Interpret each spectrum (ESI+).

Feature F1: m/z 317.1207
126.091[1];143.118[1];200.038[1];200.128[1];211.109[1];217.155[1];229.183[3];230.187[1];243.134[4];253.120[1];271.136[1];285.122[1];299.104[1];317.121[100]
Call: Small ions: 143.118 C7H15N2O+, 126.091 C7H12NO+. Eluted at 352 s.

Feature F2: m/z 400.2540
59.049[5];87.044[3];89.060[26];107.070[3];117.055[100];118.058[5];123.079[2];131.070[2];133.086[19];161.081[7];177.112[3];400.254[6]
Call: Likely formula C17H34O9 ([M+NH4]+, ion C17H38NO9+). Confidence 0.87. Eluted at 353 s.
Ranked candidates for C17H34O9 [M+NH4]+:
  CCOCCOCCOCCOCCOCCOCCOCC(=O)OC 0.50
  CCOC(=O)CCOCCOCCOCCOCCOCCOCCO 0.14
  not listed 0.36
Peaks:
  400.254 = C17H38NO9+ (precursor)
  161.081 = C7H13O4+
  133.086 = C6H13O3+
  117.055 = C5H9O3+
  89.060 = C4H9O2+
  59.049 = C3H7O+

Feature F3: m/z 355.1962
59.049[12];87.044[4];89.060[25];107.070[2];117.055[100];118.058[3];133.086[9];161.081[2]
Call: Tentatively COC(=O)COCCOCCOCCOCCOCCOCCO (C15H30O9, [M+H]+). Confidence 0.62. Eluted at 355 s.
Ranked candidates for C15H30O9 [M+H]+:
  COC(=O)COCCOCCOCCOCCOCCOCCO 0.62
  not listed 0.38
Peaks:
  133.086 = C6H13O3+
  117.055 = C5H9O3+
  89.060 = C4H9O2+
  87.044 = C4H7O2+
  59.049 = C3H7O+

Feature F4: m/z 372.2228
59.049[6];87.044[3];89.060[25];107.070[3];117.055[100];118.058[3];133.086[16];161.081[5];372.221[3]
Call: [M+NH4]+ of C15H30O9, probably COC(=O)COCCOCCOCCOCCOCCOCCO. Confidence 0.73. Eluted at 356 s.
Ranked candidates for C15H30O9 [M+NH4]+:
  COC(=O)COCCOCCOCCOCCOCCOCCO 0.73
  O=C(O)CCOCCOCCOCCOCCOCCOCCO 0.05
  not listed 0.22
Peaks:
  372.221 = C15H34NO9+ (precursor)
  161.081 = C7H13O4+
  133.086 = C6H13O3+
  117.055 = C5H9O3+
  89.060 = C4H9O2+
  59.049 = C3H7O+

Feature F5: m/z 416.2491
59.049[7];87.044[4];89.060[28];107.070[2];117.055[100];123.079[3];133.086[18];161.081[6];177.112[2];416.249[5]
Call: [M+NH4]+ of C17H34O10, probably COC(=O)COCCOCCOCCOCCOCCOCCOCCO. Likely class: Carboxylic acids and derivatives. Confidence 0.70. Eluted at 357 s.
Ranked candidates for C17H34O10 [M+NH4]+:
  COC(=O)COCCOCCOCCOCCOCCOCCOCCO 0.70
  O=C(O)CCOCCOCCOCCOCCOCCOCCOCCO 0.04
  not listed 0.26
Peaks:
  416.249 = C17H38NO10+ (precursor)
  161.081 = C7H13O4+
  133.086 = C6H13O3+
  117.055 = C5H9O3+
  89.060 = C4H9O2+
  87.044 = C4H7O2+
  59.049 = C3H7O+

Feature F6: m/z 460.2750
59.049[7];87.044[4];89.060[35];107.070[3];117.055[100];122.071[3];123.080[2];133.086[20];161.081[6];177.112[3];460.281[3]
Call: [M+NH4]+ of C19H38O11, probably COC(=O)COCCOCCOCCOCCOCCOCCOCCOCCO. Likely class: Carboxylic acids and derivatives. Confidence 0.73. Eluted at 361 s.
Ranked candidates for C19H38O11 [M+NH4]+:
  COC(=O)COCCOCCOCCOCCOCCOCCOCCOCCO 0.73
  O=C(O)CCOCCOCCOCCOCCOCCOCCOCCOCCO 0.05
  not listed 0.22
Peaks:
  161.081 = C7H13O4+
  133.086 = C6H13O3+
  117.055 = C5H9O3+
  89.060 = C4H9O2+
  87.044 = C4H7O2+
  59.049 = C3H7O+

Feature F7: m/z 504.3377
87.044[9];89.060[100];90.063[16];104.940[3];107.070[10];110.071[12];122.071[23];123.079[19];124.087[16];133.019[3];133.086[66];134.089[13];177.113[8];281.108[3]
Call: Tentatively CCOCCOCCOCCOCCOCCOCCOCCOCCOCCOCCO (C22H46O11, [M+NH4]+). Likely class: Organooxygen compounds. A better scan would help confirm this. Confidence 0.58. Eluted at 366 s.
Ranked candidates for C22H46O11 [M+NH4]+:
  CCOCCOCCOCCOCCOCCOCCOCCOCCOCCOCCO 0.58
  OCCOCCOCCOCCOCCCCOCCOCCOCCOCCOCCO 0.03
  not listed 0.39
Peaks:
  177.113 = C8H17O4+
  133.086 = C6H13O3+
  123.079 = C8H11O+
  107.070 = C4H11O3+
  89.060 = C4H9O2+
  87.044 = C4H7O2+

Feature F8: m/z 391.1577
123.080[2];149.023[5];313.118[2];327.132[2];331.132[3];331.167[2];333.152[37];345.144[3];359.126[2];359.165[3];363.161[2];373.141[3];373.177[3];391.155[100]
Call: Likely formula C15H28O10 ([M+Na]+, ion C15H28NaO10+). A better scan would help confirm this. Confidence 0.90. Eluted at 367 s.
Ranked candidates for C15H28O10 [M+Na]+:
  COC(=O)COCCOCCOCCOCCOCCOCC(=O)O 0.39
  not listed 0.61
Peaks:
  391.155 = C15H28NaO10+ (precursor)
  333.152 = C13H26NaO8+ (C2H2O2 lost)
  149.023 = C8H5O3+
  123.080 = C8H11O+

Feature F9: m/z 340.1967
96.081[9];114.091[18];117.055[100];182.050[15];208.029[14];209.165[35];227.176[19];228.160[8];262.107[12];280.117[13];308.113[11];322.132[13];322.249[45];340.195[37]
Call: Small ions: 117.055 C5H9O3+, 114.091 C6H12NO+, 96.081 C6H10N+. Eluted at 374 s.

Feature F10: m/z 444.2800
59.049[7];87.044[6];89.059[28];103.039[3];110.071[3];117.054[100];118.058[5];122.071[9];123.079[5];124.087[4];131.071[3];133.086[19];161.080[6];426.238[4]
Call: Tentatively CCOCCOCCOCCOCCOCCOCCOCCOCC(=O)OC (C19H38O10, [M+NH4]+). Confidence 0.52. Eluted at 384 s.
Ranked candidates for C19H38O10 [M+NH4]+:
  CCOCCOCCOCCOCCOCCOCCOCCOCC(=O)OC 0.52
  CCOC(=O)CCOCCOCCOCCOCCOCCOCCOCCO 0.04
  not listed 0.44
Peaks:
  161.080 = C7H13O4+
  133.086 = C6H13O3+
  117.054 = C5H9O3+
  89.059 = C4H9O2+
  87.044 = C4H7O2+
  59.049 = C3H7O+

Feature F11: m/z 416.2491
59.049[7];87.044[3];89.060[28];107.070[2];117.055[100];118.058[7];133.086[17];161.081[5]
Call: [M+NH4]+ of C17H34O10, probably COC(=O)COCCOCCOCCOCCOCCOCCOCCO. Likely class: Carboxylic acids and derivatives. Confidence 0.70. Eluted at 385 s.
Ranked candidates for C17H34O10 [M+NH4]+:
  COC(=O)COCCOCCOCCOCCOCCOCCOCCO 0.70
  O=C(O)CCOCCOCCOCCOCCOCCOCCOCCO 0.04
  not listed 0.26
Peaks:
  161.081 = C7H13O4+
  133.086 = C6H13O3+
  117.055 = C5H9O3+
  89.060 = C4H9O2+
  59.049 = C3H7O+

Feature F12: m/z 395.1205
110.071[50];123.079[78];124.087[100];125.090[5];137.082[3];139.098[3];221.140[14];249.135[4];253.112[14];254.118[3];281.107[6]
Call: Tentative formulas, best first: C17H23N4O3S2+, score 0.54. Top candidate: [M+H]+ of C17H22N4O3S2. Assuming C17H23N4O3S2+: fragments: 281.107 C12H17N4O2S+, 253.112 C11H17N4OS+, 249.135 C12H17N4O2+, 124.087 C6H10N3+, 110.071 C5H8N3+. Eluted at 387 s.

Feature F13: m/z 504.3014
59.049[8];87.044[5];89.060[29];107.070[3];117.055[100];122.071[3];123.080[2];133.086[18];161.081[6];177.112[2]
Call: [M+NH4]+ of C21H42O12, probably COC(=O)COCCOCCOCCOCCOCCOCCOCCOCCOCCO. Confidence 0.79. Eluted at 394 s.
Ranked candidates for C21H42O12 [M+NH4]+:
  COC(=O)COCCOCCOCCOCCOCCOCCOCCOCCOCCO 0.79
  not listed 0.21
Peaks:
  161.081 = C7H13O4+
  133.086 = C6H13O3+
  117.055 = C5H9O3+
  89.060 = C4H9O2+
  87.044 = C4H7O2+
  59.049 = C3H7O+

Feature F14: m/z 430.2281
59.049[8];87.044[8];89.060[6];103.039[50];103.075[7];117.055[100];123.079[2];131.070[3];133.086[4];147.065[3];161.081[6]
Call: [M+NH4]+ of C17H32O11, probably COC(=O)COCCOCCOCCOCCOCCOCCOCC(=O)O. Confidence 0.74. Eluted at 400 s.
Ranked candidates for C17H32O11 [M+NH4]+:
  COC(=O)COCCOCCOCCOCCOCCOCCOCC(=O)O 0.74
  not listed 0.26
Peaks:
  161.081 = C7H13O4+
  133.086 = C6H13O3+
  117.055 = C5H9O3+
  103.075 = C5H11O2+
  103.039 = C4H7O3+
  89.060 = C4H9O2+
  87.044 = C4H7O2+
  59.049 = C3H7O+

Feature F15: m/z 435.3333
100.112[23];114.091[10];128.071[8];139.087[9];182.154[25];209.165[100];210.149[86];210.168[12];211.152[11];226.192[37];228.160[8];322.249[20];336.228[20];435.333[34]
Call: Likely formula C24H42N4O3 ([M+H]+, ion C24H43N4O3+). Confidence 0.75. Eluted at 403 s.
Peaks:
  435.333 = C24H43N4O3+ (precursor)
  336.228 = C18H30N3O3+ (C6H13N lost)
  322.249 = C18H32N3O2+
  228.160 = C12H22NO3+
  226.192 = C12H24N3O+
  210.149 = C12H20NO2+
  209.165 = C12H21N2O+
  182.154 = C11H20NO+
  139.087 = C7H11N2O+
  128.071 = C6H10NO2+
  114.091 = C6H12NO+
  100.112 = C6H14N+

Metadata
Source given for the study: environmental samples
Acquired on: Q Exactive
Preparation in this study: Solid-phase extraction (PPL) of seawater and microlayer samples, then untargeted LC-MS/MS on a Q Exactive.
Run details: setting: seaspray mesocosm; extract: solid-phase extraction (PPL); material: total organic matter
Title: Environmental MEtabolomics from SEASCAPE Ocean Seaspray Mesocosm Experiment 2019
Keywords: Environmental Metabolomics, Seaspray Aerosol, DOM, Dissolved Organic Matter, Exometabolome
